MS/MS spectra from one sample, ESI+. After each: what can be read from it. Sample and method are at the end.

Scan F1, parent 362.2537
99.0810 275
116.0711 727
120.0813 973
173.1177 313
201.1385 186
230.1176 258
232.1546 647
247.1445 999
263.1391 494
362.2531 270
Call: Fragments with one fitting formula: 120.0813 C8H10N+, 116.0711 C5H10NO2+, 99.0810 C6H11O+. Possible markers: 120.0813 (phenylalanine immonium). No confident formula. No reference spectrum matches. tR 4.2 min.

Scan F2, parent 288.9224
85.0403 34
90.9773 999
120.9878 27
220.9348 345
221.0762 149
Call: Likely inorganic or metal-containing ion. This scan alone may not settle the call. tR 4.0 min.

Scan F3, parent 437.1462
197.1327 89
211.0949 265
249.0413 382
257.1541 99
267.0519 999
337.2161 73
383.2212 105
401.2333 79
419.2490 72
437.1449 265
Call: Ranked ion formulas (unconfirmed): C22H21N4O6+ 0.19. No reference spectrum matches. tR 4.9 min.

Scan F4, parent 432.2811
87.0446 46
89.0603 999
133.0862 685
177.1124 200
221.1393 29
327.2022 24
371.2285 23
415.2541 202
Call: Likely Nonaethylene glycol, OCCOCCOCCOCCOCCOCCOCCOCCOCCO (C18H38O10, [M+NH4]+). Likely class: Organooxygen compounds. tR 3.8 min.
Peak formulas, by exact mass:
- 87.0446 C4H7O2+
- 89.0603 C4H9O2+
- 133.0862 C6H13O3+
- 177.1124 C8H17O4+
- 415.2541 C18H39O10+ (NH3 lost)
Ranked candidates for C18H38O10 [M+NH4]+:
- Nonaethylene glycol, OCCOCCOCCOCCOCCOCCOCCOCCOCCO, p=0.88
- not listed, p=0.12

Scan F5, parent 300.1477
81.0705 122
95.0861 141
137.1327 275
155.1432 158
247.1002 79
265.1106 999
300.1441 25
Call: Ion formula probably C11H26NO6S+. tR 3.6 min.
Peak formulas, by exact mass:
- 81.0705 C6H9+
- 95.0861 C7H11+
- 137.1327 C10H17+
- 155.1432 C10H19O+
- 247.1002 C11H19O4S+ (2 H2O + NH3 lost)
- 265.1106 C11H21O5S+ (H2O + NH3 lost)

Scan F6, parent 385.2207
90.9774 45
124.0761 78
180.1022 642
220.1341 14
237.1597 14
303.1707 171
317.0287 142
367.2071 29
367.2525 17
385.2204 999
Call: Composition C18H34NaO7+; not identified further. This ion alone may not settle the call. tR 4.9 min.

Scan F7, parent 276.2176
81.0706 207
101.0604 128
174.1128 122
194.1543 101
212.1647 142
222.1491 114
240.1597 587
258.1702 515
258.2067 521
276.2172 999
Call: Ion formula probably C14H30NO4+. tR 4.0 min.
Peak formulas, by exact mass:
- 81.0706 C6H9+
- 101.0604 C5H9O2+
- 174.1128 C8H16NO3+
- 194.1543 C12H20NO+ (C2H10O3 lost)
- 212.1647 C12H22NO2+ (C2H8O2 lost)
- 258.2067 C14H28NO3+ (H2O lost)
- 276.2172 precursor

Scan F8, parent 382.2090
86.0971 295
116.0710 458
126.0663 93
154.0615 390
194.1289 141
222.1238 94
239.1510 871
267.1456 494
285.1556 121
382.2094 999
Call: Fragments with one fitting formula: 154.0615 C6H8N3O2+, 126.0663 C5H8N3O+, 116.0710 C5H10NO2+, 86.0971 C5H12N+. Possible markers: 86.0971 (leucine or isoleucine immonium). Ranked ion formulas (unconfirmed): C17H28N5O5+ 0.30. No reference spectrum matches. tR 3.3 min.

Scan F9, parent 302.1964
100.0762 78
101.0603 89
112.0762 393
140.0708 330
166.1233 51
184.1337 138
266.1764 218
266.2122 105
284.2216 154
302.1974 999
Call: Likely formula C15H27NO5 ([M+H]+, ion C15H28NO5+). tR 3.9 min.
Peak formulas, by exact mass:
- 100.0762 C5H10NO+
- 101.0603 C5H9O2+
- 112.0762 C6H10NO+
- 140.0708 C7H10NO2+
- 166.1233 C10H16NO+
- 184.1337 C10H18NO2+
- 266.1764 C15H24NO3+ (2 H2O lost)
- 302.1974 precursor

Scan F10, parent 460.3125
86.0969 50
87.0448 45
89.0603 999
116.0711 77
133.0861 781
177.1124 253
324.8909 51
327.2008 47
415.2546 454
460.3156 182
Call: Tentatively PEG-10EO, CCOCCOCCOCCOCCOCCOCCOCCOCCOCCO (C20H42O10, [M+NH4]+). Likely class: Organooxygen compounds. tR 3.8 min.
Peak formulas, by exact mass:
- 87.0448 C4H7O2+
- 89.0603 C4H9O2+
- 133.0861 C6H13O3+
- 177.1124 C8H17O4+
- 327.2008 C14H31O8+
- 415.2546 C18H39O10+ (C2H7N lost)
- 460.3156 precursor
Ranked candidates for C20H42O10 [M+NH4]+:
- PEG-10EO, CCOCCOCCOCCOCCOCCOCCOCCOCCOCCO, p=0.53
- not listed, p=0.47

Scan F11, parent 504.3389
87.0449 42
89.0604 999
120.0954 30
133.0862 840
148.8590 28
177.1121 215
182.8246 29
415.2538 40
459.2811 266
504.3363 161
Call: Tentatively CCOCCOCCOCCOCCOCCOCCOCCOCCOCCOCCO (C22H46O11, [M+NH4]+). Likely class: Organooxygen compounds. tR 4.0 min.
Peak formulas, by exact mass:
- 87.0449 C4H7O2+
- 89.0604 C4H9O2+
- 133.0862 C6H13O3+
- 177.1121 C8H17O4+
- 415.2538 C18H39O10+ (C4H11NO lost)
- 459.2811 C20H43O11+ (C2H7N lost)
- 504.3363 precursor
Ranked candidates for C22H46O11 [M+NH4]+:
- CCOCCOCCOCCOCCOCCOCCOCCOCCOCCOCCO, p=0.64
- OCCOCCOCCOCCOCCCCOCCOCCOCCOCCOCCO, p=0.03
- not listed, p=0.33

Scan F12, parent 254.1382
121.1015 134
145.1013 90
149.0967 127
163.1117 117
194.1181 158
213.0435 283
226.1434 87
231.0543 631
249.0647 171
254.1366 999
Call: Precursor loses CO to 226.1434, C2H4O2 to 194.1181. Fragments with one fitting formula: 149.0967 C10H13O+, 145.1013 C11H13+, 121.1015 C9H13+. No confident formula. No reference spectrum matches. tR 4.1 min.

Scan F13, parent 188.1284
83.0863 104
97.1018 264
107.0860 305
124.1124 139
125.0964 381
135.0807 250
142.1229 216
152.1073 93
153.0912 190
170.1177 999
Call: Tentatively 9-amino-9-oxononanoic acid, NC(=O)CCCCCCCC(=O)O (C9H17NO3, [M+H]+). Likely class: Fatty Acyls. tR 3.8 min.
Peak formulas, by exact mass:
- 83.0863 C6H11+
- 97.1018 C7H13+ (C2H5NO3 lost)
- 107.0860 C8H11+ (CH7NO3 lost)
- 124.1124 C8H14N+ (CH2O2 + H2O lost)
- 125.0964 C8H13O+ (CH5NO2 lost)
- 135.0807 C9H11O+ (2 H2O + NH3 lost)
- 142.1229 C8H16NO+ (CH2O2 lost)
- 152.1073 C9H14NO+ (2 H2O lost)
- 153.0912 C9H13O2+ (H2O + NH3 lost)
- 170.1177 C9H16NO2+ (H2O lost)
Ranked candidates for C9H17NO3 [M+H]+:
- 9-amino-9-oxononanoic acid, NC(=O)CCCCCCCC(=O)O, p=0.53
- 8-amino-7-oxononanoic acid, CC(N)C(=O)CCCCCC(=O)O, p=0.07
- 8-amino-2-methyl-8-oxooctanoic acid, CC(CCCCCC(N)=O)C(=O)O, p=0.05
- not listed, p=0.35

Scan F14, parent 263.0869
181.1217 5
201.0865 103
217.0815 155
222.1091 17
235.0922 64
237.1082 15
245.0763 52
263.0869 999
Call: Precursor loses H2O to 245.0763, CO to 235.0922, CH2O2 to 217.0815. Ranked ion formulas (unconfirmed): C11H20O3PS+ 0.35. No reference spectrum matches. tR 4.4 min.

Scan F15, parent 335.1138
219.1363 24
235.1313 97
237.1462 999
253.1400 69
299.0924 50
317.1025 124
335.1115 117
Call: Ranked ion formulas (unconfirmed): C9H25N2O7P2+ 0.30. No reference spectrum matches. tR 3.4 min.

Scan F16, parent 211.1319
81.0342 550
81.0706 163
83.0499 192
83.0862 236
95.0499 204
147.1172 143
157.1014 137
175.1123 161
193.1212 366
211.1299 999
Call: Precursor loses H2O to 193.1212, 2 H2O to 175.1123, 3 H2O to 157.1014, CH2O2 + H2O to 147.1172. Fragments with one fitting formula: 147.1172 C11H15+, 95.0499 C6H7O+, 83.0862 C6H11+, 83.0499 C5H7O+, 81.0706 C6H9+, 81.0342 C5H5O+. No confident formula. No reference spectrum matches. tR 3.5 min.

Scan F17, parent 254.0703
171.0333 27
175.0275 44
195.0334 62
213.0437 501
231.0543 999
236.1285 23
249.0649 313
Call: Likely metal adduct ion. tR 4.1 min.

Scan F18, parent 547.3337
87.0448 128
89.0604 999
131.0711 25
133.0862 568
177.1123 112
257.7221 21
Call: Likely dodecaethylene glycol, OCCOCCOCCOCCOCCOCCOCCOCCOCCOCCOCCOCCO (C24H50O13, [M+H]+). Likely class: Organooxygen compounds. tR 4.3 min.
Peak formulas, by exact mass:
- 87.0448 C4H7O2+
- 89.0604 C4H9O2+
- 133.0862 C6H13O3+
- 177.1123 C8H17O4+
Ranked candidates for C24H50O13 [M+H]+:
- dodecaethylene glycol, OCCOCCOCCOCCOCCOCCOCCOCCOCCOCCOCCOCCO, p=0.84
- not listed, p=0.16

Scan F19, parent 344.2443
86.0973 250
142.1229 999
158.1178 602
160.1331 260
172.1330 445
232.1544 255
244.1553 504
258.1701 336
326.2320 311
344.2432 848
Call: Ion formula probably C18H34NO5+. This scan alone may not settle the call. tR 4.5 min.
Peak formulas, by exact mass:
- 86.0973 C5H12N+
- 142.1229 C8H16NO+
- 158.1178 C8H16NO2+
- 160.1331 C8H18NO2+
- 172.1330 C9H18NO2+
- 232.1544 C11H22NO4+
- 244.1553 C12H22NO4+
- 258.1701 C13H24NO4+ (C5H10O lost)
- 326.2320 C18H32NO4+ (H2O lost)
- 344.2432 precursor

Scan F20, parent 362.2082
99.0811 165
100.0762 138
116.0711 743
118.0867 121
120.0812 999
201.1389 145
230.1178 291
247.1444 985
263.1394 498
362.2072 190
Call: [M+H]+ of C19H27N3O4; a weak lead is Val-Phe-Pro, CC(C)C(N)C(=O)NC(Cc1ccccc1)C(=O)N1CCCC1C(=O)O or something close to it. Likely class: Carboxylic acids and derivatives. tR 4.2 min.
Peak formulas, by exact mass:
- 99.0811 C6H11O+
- 100.0762 C5H10NO+
- 116.0711 C5H10NO2+
- 118.0867 C5H12NO2+
- 120.0812 C8H10N+
- 201.1389 C13H17N2+
- 230.1178 C14H16NO2+
- 247.1444 C14H19N2O2+
- 263.1394 C14H19N2O3+ (C5H9NO lost)
- 362.2072 precursor

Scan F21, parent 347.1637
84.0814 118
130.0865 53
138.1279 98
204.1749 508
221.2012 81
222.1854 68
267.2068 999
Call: Precursor loses SO3 to 267.2068. Ranked ion formulas (unconfirmed): C15H27N2O5S+ 0.68. If right, neutral C15H26N2O5S, [M+H]+. If C15H27N2O5S+: fragment formulas: 267.2068 C15H27N2O2+, 222.1854 C14H24NO+, 221.2012 C14H25N2+, 204.1749 C14H22N+, 138.1279 C9H16N+, 130.0865 C6H12NO2+, 84.0814 C5H10N+. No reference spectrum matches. tR 3.6 min.

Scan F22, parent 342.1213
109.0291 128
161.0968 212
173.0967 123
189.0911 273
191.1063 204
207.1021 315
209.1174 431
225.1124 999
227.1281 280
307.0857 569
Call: Ion formula probably C12H24NO8S+. Some main peaks are unassigned, so the spectrum may be mixed. tR 4.0 min.

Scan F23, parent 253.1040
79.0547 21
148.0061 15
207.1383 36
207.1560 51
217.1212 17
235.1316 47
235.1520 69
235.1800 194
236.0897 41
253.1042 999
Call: Composition C11H18NaO5+; not identified further. This scan alone may not settle the call. tR 4.6 min.

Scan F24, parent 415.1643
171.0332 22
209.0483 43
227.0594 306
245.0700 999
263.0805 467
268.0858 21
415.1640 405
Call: Ranked ion formulas (unconfirmed): C17H27N4O6S+ 0.11. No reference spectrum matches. tR 4.9 min.

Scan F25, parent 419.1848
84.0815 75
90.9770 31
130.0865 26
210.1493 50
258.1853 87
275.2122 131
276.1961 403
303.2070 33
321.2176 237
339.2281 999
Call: Precursor loses SO3 to 339.2281. Fragments with one fitting formula: 84.0815 C5H10N+. Ranked ion formulas (unconfirmed): C18H31N2O7S+ 0.43. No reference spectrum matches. tR 3.7 min.

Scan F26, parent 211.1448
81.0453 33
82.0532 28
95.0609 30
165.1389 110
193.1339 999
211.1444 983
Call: Tentatively 8-(1H-imidazol-5-yl)octanoic acid, O=C(O)CCCCCCCc1cnc[nH]1 (C11H18N2O2, [M+H]+). tR 3.2 min.
Peak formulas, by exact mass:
- 165.1389 C10H17N2+ (CH2O2 lost)
- 193.1339 C11H17N2O+ (H2O lost)
- 211.1444 precursor
Ranked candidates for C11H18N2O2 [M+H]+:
- 8-(1H-imidazol-5-yl)octanoic acid, O=C(O)CCCCCCCc1cnc[nH]1, p=0.54
- not listed, p=0.46

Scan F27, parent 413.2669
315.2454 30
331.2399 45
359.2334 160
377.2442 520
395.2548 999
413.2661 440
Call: Ranked ion formulas (unconfirmed): C21H37N2O6+ 0.29. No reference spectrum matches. tR 4.8 min.

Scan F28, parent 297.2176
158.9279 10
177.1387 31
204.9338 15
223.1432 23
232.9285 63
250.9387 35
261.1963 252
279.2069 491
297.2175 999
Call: Likely formula C16H28N2O3 ([M+H]+, ion C16H29N2O3+). tR 4.2 min.
Peak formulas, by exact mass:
- 177.1387 C11H17N2+
- 261.1963 C16H25N2O+ (2 H2O lost)
- 279.2069 C16H27N2O2+ (H2O lost)
- 297.2175 precursor

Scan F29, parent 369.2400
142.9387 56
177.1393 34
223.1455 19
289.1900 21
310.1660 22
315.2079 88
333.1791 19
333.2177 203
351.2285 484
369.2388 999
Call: Likely formula C19H32N2O5 ([M+H]+, ion C19H33N2O5+). tR 4.5 min.
Peak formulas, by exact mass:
- 177.1393 C11H17N2+
- 310.1660 C16H24NO5+ (C3H9N lost)
- 315.2079 C19H27N2O2+ (3 H2O lost)
- 333.2177 C19H29N2O3+ (2 H2O lost)
- 351.2285 C19H31N2O4+ (H2O lost)
- 369.2388 precursor
Ranked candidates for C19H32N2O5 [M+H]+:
- O=C(O)CCCCCCC1C(=O)NC(=O)N1CCC(O)C1CCCCC1, p=0.38
- not listed, p=0.62

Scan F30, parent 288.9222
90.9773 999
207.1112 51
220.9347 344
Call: Likely inorganic or metal-containing ion. This scan alone may not settle the call. tR 3.3 min.

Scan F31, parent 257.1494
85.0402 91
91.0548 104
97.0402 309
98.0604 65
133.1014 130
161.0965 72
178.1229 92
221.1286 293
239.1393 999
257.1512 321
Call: Tentatively O=C(O)CCCCCCC1OCC2NC(=O)NC21 (C12H20N2O4, [M+H]+). tR 3.8 min.
Peak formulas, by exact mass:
- 85.0402 C3H5N2O+
- 91.0548 C7H7+
- 97.0402 C4H5N2O+
- 98.0604 C5H8NO+
- 133.1014 C10H13+
- 161.0965 C11H13O+ (CH8N2O3 lost)
- 178.1229 C11H16NO+ (CH5NO3 lost)
- 221.1286 C12H17N2O2+ (2 H2O lost)
- 239.1393 C12H19N2O3+ (H2O lost)
- 257.1512 precursor
Ranked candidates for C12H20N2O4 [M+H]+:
- O=C(O)CCCCCCC1OCC2NC(=O)NC21, p=0.56
- not listed, p=0.44

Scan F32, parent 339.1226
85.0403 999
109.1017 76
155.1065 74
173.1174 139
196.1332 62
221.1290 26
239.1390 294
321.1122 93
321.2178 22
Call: Fragments with one fitting formula: 109.1017 C8H13+, 85.0403 C3H5N2O+. Ranked ion formulas (unconfirmed): C12H23N2O7S+ 0.22. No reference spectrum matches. tR 3.5 min.

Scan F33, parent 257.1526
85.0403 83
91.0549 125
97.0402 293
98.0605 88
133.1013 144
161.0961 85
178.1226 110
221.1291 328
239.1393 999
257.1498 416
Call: Ion formula probably C12H21N2O4+. tR 3.8 min.
Peak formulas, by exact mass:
- 85.0403 C3H5N2O+
- 91.0549 C7H7+
- 97.0402 C4H5N2O+
- 98.0605 C5H8NO+
- 133.1013 C10H13+
- 161.0961 C11H13O+ (CH8N2O3 lost)
- 178.1226 C11H16NO+ (CH5NO3 lost)
- 221.1291 C12H17N2O2+ (2 H2O lost)
- 239.1393 C12H19N2O3+ (H2O lost)
- 257.1498 precursor

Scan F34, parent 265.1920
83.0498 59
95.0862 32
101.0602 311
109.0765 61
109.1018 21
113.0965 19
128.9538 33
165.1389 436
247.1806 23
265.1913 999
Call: Ion formula probably C15H25N2O2+. tR 4.7 min.
Peak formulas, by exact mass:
- 83.0498 C5H7O+
- 95.0862 C7H11+
- 101.0602 C5H9O2+
- 109.0765 C6H9N2+
- 109.1018 C8H13+
- 113.0965 C7H13O+
- 165.1389 C10H17N2+
- 247.1806 C15H23N2O+ (H2O lost)
- 265.1913 precursor

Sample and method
Sample origin: Mus musculus
Mass spectrometer: Q Exactive
Preparation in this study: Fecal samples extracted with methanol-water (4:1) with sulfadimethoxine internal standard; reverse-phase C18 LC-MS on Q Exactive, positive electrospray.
Sample metadata: method: C18 reverse phase, positive ESI, Q Exactive; treatment: iron-enriched diet (0.6% Fe); time: day 75; material: feces; health: healthy; extract: methanol-water (4:1)
Dataset: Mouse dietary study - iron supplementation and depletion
